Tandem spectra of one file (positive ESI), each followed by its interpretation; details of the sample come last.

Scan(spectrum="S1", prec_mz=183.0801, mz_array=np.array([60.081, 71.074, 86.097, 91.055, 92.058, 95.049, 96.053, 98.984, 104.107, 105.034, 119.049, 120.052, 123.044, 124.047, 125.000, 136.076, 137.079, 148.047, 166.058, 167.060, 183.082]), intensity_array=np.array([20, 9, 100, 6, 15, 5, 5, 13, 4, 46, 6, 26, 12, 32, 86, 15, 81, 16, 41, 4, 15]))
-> Losses from the precursor: C6H6 to 105.034. Small ions: 91.055 C7H7+, 86.097 C5H12N+, 60.081 C3H10N+. Formula: undetermined. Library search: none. The spectrum may be mixed. Eluted at 63 s. CE 40.

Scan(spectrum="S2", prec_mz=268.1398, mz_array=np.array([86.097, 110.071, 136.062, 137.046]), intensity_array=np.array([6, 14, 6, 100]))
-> Ion C11H18N5O3+, likely [M+H]+ of C11H17N5O3; structure open. This scan alone may not settle the call. (p = 0.80). Eluted at 63 s. CE 40.

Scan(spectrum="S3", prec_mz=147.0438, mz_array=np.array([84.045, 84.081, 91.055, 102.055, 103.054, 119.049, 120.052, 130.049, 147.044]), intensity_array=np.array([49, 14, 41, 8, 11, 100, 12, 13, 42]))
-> Losses from the precursor: CO to 119.049, CO2 to 103.054. Small ions: 91.055 C7H7+, 84.081 C5H10N+, 84.045 C4H6NO+. Formula: undetermined. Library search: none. Eluted at 64 s. CE 40.

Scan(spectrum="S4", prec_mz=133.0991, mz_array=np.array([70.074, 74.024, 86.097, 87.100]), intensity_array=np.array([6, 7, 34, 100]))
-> Small ions: 86.097 C5H12N+, 74.024 C2H4NO2+. Formula: undetermined. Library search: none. The spectrum may be mixed. Eluted at 64 s. CE 40.

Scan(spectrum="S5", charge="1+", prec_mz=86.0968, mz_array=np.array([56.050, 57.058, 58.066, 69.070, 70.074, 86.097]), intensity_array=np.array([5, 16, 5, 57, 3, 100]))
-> Losses from the precursor: NH3 to 69.070. Small ions: 69.070 C5H9+, 56.050 C3H6N+. Formula: undetermined. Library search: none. Eluted at 64 s. CE 40.

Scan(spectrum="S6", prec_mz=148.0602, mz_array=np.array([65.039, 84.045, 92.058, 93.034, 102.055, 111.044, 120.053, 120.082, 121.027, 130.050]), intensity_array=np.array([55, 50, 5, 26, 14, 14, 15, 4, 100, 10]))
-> Losses from the precursor: CH2O2 to 102.055, CH2O2 + H2O to 84.045. Peaks explained: 130.050 C5H8NO3+, 102.055 C4H8NO2+, 84.045 C4H6NO+. The ion is C5H10NO4+. Some main peaks are unassigned, so the spectrum may be mixed. Eluted at 64 s. CE 40.

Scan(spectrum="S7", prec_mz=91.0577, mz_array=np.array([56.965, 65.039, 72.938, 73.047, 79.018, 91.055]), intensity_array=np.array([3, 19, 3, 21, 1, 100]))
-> Reads as siloxane background ion. (p = 0.95) The spectrum may be mixed. Eluted at 65 s. CE 40.

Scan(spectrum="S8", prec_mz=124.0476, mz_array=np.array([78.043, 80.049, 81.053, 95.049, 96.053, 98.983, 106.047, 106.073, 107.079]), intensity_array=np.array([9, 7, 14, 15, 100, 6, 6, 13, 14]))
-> Losses from the precursor: CO to 96.053. Formula: undetermined. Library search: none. Eluted at 65 s. CE 40.

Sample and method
Source: Homo sapiens
Instrument: Thermo Q Exactive HF-X Orbitrap
Genotype: ESRP1 knockdown (shRNA)
Material: gastric cancer cells
Strain: SNU-668 Erastin-resistant
Method: positive ion mode
Sample metadata: chromatography: Reversed phase; ACQUITY UPLC HSS T3 (100 x 2.1 mm, 1.8 µm); sample source: siESRP1_2
Study: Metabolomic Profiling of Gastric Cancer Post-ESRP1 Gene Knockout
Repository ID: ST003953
